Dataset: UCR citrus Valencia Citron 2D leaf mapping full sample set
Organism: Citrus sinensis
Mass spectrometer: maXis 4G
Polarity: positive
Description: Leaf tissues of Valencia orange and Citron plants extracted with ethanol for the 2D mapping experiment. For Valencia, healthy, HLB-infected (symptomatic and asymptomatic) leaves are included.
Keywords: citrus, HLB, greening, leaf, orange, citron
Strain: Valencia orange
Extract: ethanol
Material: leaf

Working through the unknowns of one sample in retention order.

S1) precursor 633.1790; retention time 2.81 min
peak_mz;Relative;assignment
633.181;100;C28H34NaO15+ precursor
631.170;29;
476.112;17;
331.098;11;
325.069;7;
147.061;6;
341.040;6;
199.045;5;C5H11O8+
303.083;5;
630.177;5;
286.052;5;
303.048;5;
478.112;4;
323.057;4;
129.056;4;
464.120;4;
599.289;4;
315.055;4;
459.118;3;
433.089;3;
291.242;3;
298.018;3;
484.112;3;
487.139;3;
630.666;3;
359.036;3;
503.080;3;C21H20NaO13+
301.040;3;C8H13O12+
609.176;3;
98.064;3;
209.155;3;C13H21O2+
361.055;3;
402.134;3;
419.075;3;C14H20NaO13+
621.992;3;
216.001;3;
What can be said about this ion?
Best ion formula, uncertain: C28H34NaO15+.

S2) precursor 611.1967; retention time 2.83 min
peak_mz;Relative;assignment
301.071;100;C16H13O6+
303.087;49;C16H15O6+
463.122;26;C22H23O11+
609.183;13;
465.142;12;
286.049;12;
302.074;11;
153.019;9;C7H5O4+
304.090;8;
464.125;5;
147.065;5;C6H11O4+
177.055;4;C10H9O3+
431.134;4;
129.054;4;
413.131;3;
449.144;3;
288.053;3;
229.048;2;
305.101;2;
263.050;2;
258.052;2;
85.027;2;
327.156;2;
Annotation?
Likely Hesperidin, COc1ccc(C2CC(=O)c3c(O)cc(OC4OC(COC5OC(C)C(O)C(O)C5O)C(O)C(O)C4O)cc3O2)cc1O or a close isomer (C28H34O15, [M+H]+). Class: Flavonoids.
Possible structures for C28H34O15 [M+H]+ (probability): Hesperidin, COc1ccc(C2CC(=O)c3c(O)cc(OC4OC(COC5OC(C)C(O)C(O)C5O)C(O)C(O)C4O)cc3O2)cc1O, p=0.35; Neohesperidin, COc1ccc(C2CC(=O)c3c(O)cc(OC4OC(CO)C(O)C(O)C4OC4OC(C)C(O)C(O)C4O)cc3O2)cc1O, p=0.04; Clematin, COc1cc(C2CC(=O)c3c(O)cc(OC4OC(COC5OC(C)C(O)C(O)C5O)C(O)C(O)C4O)cc3O2)ccc1O, p=0.04; COc1ccc(C=CC(=O)c2c(O)cc(OC3OC(CO)C(O)C(O)C3OC3OC(C)C(O)C(O)C3O)cc2O)cc1O, p=0.04; not listed, p=0.53

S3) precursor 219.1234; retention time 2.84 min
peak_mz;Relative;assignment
187.095;100;C9H15O4+ (loss of CH4O)
141.093;75;
155.070;59;C8H11O3+ (loss of C2H8O2)
127.073;29;
169.085;27;C9H13O3+ (loss of CH6O2)
142.087;15;
173.103;15;
137.063;12;
156.073;12;
99.105;11;
128.083;10;
170.089;10;
191.007;10;
146.962;10;
79.053;9;C6H7+
151.116;9;
99.057;8;
188.100;7;
81.069;6;C6H9+
Identity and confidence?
Likely formula C10H18O5 ([M+H]+, ion C10H19O5+). This scan alone may not settle the call.

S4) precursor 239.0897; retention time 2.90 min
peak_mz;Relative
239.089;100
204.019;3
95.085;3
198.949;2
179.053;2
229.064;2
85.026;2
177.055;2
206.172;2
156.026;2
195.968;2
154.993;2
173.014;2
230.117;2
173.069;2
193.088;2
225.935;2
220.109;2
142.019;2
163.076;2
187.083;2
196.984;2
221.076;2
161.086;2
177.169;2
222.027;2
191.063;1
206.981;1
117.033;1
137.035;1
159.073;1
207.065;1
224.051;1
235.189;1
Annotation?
Best ion formula, uncertain: C10H16NaO5+. This ion alone may not settle the call.

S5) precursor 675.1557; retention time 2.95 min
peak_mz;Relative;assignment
675.155;100;C29H32NaO17+ precursor
329.088;13;C14H17O9+
369.061;11;
167.042;10;
127.113;8;C8H15O+
368.044;8;
330.093;7;
552.951;7;
600.232;7;
613.162;7;
333.057;7;
177.050;7;
267.064;7;C16H11O4+
353.041;7;
477.076;7;C23H18NaO10+
671.617;6;
280.097;6;
371.048;6;
472.074;6;
300.999;6;
615.118;5;
123.066;5;
332.058;5;
392.950;5;
249.023;5;C8H9O9+
255.095;5;
463.449;5;
488.042;5;
585.182;5;
259.051;4;
310.099;4;
347.052;4;
132.052;4;
458.056;4;
589.088;4;
613.210;4;
Which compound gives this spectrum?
Best ion formula, uncertain: C29H32NaO17+.

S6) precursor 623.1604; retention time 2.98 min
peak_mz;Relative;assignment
317.065;100;C16H13O7+
207.063;21;C11H11O4+
318.065;20;
145.049;16;C6H9O4+
127.039;15;C6H7O3+
85.033;11;
175.042;10;
377.086;8;C18H17O9+
605.162;8;
187.061;8;C8H11O5+
103.039;8;C4H7O3+
333.942;6;
246.914;6;
213.954;5;
309.103;5;
369.122;5;
476.006;5;
621.630;5;
540.012;5;
182.963;5;
331.968;5;
341.282;5;
391.968;5;
326.040;5;
106.046;4;
147.042;4;C9H7O2+
280.117;4;
167.104;4;
173.964;4;
227.119;4;
259.161;4;
177.055;4;C10H9O3+
146.054;4;
161.028;4;
165.128;4;
274.036;4;
Identity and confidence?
Likely formula C28H30O16 ([M+H]+, ion C28H31O16+). Class: Flavonoids.

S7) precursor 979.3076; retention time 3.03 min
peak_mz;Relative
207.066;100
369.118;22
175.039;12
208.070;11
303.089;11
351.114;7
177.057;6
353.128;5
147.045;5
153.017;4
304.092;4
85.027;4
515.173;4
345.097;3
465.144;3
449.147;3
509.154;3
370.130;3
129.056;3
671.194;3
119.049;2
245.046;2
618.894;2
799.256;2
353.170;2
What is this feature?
Likely formula C45H54O24 ([M+H]+, ion C45H55O24+).

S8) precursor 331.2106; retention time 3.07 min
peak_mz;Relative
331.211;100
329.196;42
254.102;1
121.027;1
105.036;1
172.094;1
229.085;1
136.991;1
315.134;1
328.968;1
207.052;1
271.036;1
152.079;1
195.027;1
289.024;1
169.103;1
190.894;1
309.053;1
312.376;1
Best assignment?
Best ion formula, uncertain: C15H32NaO6+. This ion alone may not settle the call.

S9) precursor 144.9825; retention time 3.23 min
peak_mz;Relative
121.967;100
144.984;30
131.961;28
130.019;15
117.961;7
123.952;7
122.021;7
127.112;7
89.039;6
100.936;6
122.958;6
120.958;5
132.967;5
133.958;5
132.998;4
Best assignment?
Best ion formula, uncertain: C5H2N2NaS+. This scan alone may not settle the call. Some main peaks are unassigned, so the spectrum may be mixed.

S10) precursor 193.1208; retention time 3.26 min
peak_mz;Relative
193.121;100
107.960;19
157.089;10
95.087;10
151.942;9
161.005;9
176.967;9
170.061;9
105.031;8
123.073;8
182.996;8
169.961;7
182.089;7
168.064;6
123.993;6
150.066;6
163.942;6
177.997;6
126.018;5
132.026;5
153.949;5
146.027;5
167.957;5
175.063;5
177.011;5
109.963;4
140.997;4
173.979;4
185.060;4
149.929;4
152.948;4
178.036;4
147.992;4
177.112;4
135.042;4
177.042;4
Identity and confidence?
Best ion formula, uncertain: C10H18NaO2+. This ion alone may not settle the call.

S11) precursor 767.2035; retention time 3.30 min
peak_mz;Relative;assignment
317.067;100;C16H13O7+
127.039;18;C6H7O3+
145.050;11;C6H9O4+
318.075;10;
433.120;9;C14H25O15+
271.084;9;
451.150;8;
163.059;7;C6H11O5+
767.209;7;C34H39O20+ precursor
289.092;7;C12H17O8+
200.048;6;
103.039;6;C4H7O3+
245.105;6;
307.099;5;C12H19O9+
273.054;5;
99.045;5;
391.140;4;
302.047;4;
318.045;4;
709.075;4;
191.090;4;
290.099;4;
349.119;3;
722.373;3;
731.187;3;
85.031;3;
247.134;3;
319.113;3;
371.138;3;
657.531;3;
177.111;3;
284.985;3;
707.683;3;
181.100;3;
109.029;3;
435.132;3;
What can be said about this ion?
Likely formula C34H38O20 ([M+H]+, ion C34H39O20+).
Possible structures for C34H38O20 [M+H]+ (probability): COc1cc(-c2oc3cc(O)cc(O)c3c(=O)c2OC2OC(COC(=O)CC(C)(O)CC(=O)O)C(O)C(O)C2OC2OC(C)C(=O)C(O)C2O)ccc1O (in silico), p=0.11; not listed, p=0.89

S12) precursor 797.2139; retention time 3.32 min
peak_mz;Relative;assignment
347.074;100;C17H15O8+
332.051;34;
127.042;23;
348.076;23;
271.076;18;C19H11O2+
289.090;13;C12H17O8+
103.039;12;C4H7O3+
187.053;12;
145.030;11;
145.055;10;
672.080;10;
433.131;10;C18H25O12+
308.107;9;
163.072;9;
128.059;8;
124.038;8;
647.047;8;
707.204;8;
333.060;8;C16H13O8+
795.406;8;
261.040;7;C13H9O6+
420.008;7;
99.045;7;C5H7O2+
207.068;7;
307.111;7;C23H15O+
606.210;7;
387.139;6;
794.293;6;
205.073;6;
269.097;6;C20H13O+
298.120;6;
371.107;6;C27H15O2+
589.133;6;
268.084;6;
499.220;6;C24H35O11+
771.879;6;
Identity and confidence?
Best ion formula, uncertain: C35H41O21+.

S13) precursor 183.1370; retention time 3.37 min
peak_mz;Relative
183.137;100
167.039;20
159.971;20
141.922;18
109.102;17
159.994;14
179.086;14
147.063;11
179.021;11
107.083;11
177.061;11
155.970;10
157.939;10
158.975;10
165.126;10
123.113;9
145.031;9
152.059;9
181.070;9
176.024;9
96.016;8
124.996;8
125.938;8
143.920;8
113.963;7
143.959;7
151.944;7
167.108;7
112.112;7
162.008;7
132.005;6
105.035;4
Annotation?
Best ion formula, uncertain: C11H19O2+. Some main peaks are unassigned, so the spectrum may be mixed.

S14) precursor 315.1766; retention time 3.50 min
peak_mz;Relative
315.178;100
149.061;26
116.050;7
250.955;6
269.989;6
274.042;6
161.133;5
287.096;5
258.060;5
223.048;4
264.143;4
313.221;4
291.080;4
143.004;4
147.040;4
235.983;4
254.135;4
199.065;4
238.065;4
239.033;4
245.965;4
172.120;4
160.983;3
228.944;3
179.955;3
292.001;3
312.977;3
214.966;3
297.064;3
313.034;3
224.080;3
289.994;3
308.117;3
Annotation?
No annotation.

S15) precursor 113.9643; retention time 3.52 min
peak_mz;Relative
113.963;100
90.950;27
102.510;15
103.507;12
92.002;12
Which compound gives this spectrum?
Reads as inorganic or metal-containing ion. This scan alone may not settle the call.
